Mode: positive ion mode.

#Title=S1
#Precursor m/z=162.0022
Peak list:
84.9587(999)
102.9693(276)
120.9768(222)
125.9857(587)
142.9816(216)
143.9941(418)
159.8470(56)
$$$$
Likely inorganic or metal-containing ion. Confidence 0.80. Retention 1.6 min.

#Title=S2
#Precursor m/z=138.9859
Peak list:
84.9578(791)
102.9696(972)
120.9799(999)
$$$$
Likely inorganic or metal-containing ion. A better scan would help confirm this. Confidence 0.69. Retention 1.5 min.

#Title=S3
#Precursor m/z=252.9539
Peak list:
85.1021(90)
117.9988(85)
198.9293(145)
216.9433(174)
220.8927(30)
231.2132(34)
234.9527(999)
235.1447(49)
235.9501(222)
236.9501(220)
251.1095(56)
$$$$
Likely inorganic or metal-containing ion. Confidence 0.80. Retention 1.5 min.

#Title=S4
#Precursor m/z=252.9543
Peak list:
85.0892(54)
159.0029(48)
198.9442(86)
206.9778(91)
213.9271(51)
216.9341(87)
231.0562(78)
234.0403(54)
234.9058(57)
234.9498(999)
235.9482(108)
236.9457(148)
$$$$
Likely inorganic or metal-containing ion. Confidence 0.80. Retention 1.8 min.

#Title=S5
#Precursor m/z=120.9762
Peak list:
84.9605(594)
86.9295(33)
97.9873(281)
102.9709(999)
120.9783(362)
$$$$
Likely inorganic or metal-containing ion. A better scan would help confirm this. Confidence 0.75. Retention 2.1 min.

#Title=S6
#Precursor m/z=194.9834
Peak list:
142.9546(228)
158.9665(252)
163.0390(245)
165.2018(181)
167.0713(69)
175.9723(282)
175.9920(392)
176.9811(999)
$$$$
Likely inorganic or metal-containing ion. A better scan would help confirm this. Confidence 0.78. Retention 1.9 min.

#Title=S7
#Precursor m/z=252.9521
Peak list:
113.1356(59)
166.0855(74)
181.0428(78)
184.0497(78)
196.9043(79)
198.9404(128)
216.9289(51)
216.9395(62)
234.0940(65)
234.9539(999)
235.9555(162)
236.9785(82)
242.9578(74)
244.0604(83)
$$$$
Likely inorganic or metal-containing ion. Confidence 0.80. Retention 2.1 min.

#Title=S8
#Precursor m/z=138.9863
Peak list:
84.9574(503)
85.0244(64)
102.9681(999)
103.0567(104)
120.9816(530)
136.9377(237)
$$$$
Likely inorganic or metal-containing ion. A better scan would help confirm this. Confidence 0.74. Retention 2.1 min.

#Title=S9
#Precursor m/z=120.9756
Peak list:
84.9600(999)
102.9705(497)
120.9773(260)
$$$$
Likely inorganic or metal-containing ion. A better scan would help confirm this. Confidence 0.74. Retention 1.5 min.

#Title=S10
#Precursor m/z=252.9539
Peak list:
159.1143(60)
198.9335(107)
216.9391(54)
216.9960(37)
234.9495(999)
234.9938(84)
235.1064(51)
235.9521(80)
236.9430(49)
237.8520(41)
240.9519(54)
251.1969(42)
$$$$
Likely inorganic or metal-containing ion. Confidence 0.80. Retention 1.4 min.

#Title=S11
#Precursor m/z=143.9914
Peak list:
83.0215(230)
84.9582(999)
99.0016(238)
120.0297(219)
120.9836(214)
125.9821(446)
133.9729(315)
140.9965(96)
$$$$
Likely inorganic or metal-containing ion. A better scan would help confirm this. Confidence 0.64. Retention 1.9 min.

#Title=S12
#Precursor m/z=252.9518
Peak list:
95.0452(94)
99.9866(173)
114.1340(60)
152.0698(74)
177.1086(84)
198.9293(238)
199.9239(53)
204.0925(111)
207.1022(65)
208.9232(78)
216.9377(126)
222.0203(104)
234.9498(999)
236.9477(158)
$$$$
Likely inorganic or metal-containing ion. A better scan would help confirm this. Confidence 0.74. Retention 1.9 min.

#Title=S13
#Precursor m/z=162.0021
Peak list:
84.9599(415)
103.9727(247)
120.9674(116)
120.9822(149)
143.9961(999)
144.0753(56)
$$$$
Likely inorganic or metal-containing ion. A better scan would help confirm this. Confidence 0.78. Retention 1.6 min.

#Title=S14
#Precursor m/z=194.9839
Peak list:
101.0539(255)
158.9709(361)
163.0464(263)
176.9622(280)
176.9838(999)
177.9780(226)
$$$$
Likely inorganic or metal-containing ion. A better scan would help confirm this. Confidence 0.76. Retention 1.5 min.

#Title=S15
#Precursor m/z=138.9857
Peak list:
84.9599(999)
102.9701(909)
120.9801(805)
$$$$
Likely inorganic or metal-containing ion. A better scan would help confirm this. Confidence 0.69. Retention 1.6 min.

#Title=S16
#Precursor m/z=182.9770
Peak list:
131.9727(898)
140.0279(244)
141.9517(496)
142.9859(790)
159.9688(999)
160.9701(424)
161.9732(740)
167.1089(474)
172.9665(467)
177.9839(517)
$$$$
Likely inorganic or metal-containing ion. A better scan would help confirm this. Confidence 0.58. Retention 2.0 min.

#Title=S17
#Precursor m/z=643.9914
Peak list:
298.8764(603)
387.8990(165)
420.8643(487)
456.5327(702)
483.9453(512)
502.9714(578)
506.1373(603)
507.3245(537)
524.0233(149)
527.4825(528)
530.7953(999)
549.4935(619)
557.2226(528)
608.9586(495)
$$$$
Neutral losses: H2O + NH3 to 608.9586, C2H8NO4P to 502.9714. No formula scored well. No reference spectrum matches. Retention 2.0 min.

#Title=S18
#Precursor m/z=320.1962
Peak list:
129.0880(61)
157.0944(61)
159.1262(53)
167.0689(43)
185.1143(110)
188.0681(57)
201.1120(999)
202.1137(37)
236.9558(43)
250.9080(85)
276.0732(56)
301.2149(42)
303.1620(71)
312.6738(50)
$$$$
Formula candidates: C17H26N3O3+ 0.11. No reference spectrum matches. Retention 2.2 min.

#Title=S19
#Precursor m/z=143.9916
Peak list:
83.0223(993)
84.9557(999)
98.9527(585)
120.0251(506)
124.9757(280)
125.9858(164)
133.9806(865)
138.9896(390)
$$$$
Likely inorganic or metal-containing ion. A better scan would help confirm this. Confidence 0.62. Retention 1.7 min.

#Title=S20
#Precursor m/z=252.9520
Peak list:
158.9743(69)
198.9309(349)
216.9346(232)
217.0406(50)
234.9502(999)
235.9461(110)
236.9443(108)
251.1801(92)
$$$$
Likely inorganic or metal-containing ion. Confidence 0.80. Retention 1.5 min.

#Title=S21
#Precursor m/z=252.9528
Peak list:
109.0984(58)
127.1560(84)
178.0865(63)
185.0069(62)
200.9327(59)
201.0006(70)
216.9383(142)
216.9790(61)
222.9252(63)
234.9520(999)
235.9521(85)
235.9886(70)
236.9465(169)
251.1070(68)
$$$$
Likely inorganic or metal-containing ion. Confidence 0.80. Retention 1.5 min.

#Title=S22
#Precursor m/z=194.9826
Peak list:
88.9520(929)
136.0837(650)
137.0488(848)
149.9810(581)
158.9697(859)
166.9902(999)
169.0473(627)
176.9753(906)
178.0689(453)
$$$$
Likely inorganic or metal-containing ion. A better scan would help confirm this. Confidence 0.78. Retention 1.6 min.

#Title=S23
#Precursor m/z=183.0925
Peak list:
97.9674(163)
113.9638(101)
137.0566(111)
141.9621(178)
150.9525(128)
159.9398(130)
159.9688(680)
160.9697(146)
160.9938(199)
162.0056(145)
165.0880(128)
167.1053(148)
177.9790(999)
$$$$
Likely inorganic or metal-containing ion. A better scan would help confirm this. Confidence 0.76. Retention 1.4 min.

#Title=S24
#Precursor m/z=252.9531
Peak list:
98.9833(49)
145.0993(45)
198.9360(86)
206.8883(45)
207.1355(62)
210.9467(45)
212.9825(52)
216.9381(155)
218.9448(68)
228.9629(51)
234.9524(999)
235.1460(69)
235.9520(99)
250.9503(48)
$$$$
Likely inorganic or metal-containing ion. A better scan would help confirm this. Confidence 0.78. Retention 1.6 min.

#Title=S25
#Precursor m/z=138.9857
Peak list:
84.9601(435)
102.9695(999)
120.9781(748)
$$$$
Likely inorganic or metal-containing ion. A better scan would help confirm this. Confidence 0.69. Retention 2.0 min.

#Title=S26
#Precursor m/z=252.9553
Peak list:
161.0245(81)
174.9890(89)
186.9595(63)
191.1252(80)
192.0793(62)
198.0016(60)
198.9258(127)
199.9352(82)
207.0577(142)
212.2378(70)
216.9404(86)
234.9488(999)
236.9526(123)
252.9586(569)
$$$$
Likely inorganic or metal-containing ion. A better scan would help confirm this. Confidence 0.72. Retention 2.2 min.

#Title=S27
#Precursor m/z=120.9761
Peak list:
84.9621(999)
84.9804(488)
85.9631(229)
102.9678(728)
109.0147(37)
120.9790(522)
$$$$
Likely inorganic or metal-containing ion. A better scan would help confirm this. Confidence 0.76. Retention 2.2 min.

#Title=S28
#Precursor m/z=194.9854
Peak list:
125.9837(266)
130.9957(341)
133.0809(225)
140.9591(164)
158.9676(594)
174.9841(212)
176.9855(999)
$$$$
Likely inorganic or metal-containing ion. Confidence 0.80. Retention 1.7 min.

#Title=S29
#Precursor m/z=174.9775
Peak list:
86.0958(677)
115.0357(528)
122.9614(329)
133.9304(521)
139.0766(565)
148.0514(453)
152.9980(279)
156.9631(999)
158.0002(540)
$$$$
Likely inorganic or metal-containing ion. A better scan would help confirm this. Confidence 0.68. Retention 1.8 min.

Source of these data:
Sample origin: Homo sapiens
Mass spectrometer: maXis
This injection: material: facial skin swab; method: C18 reverse phase, ESI positive, maXis; extract: ethanol-water 1:1; clinical group: healthy
Dataset: Shiseido skin samples
Tags: skin, beauty products
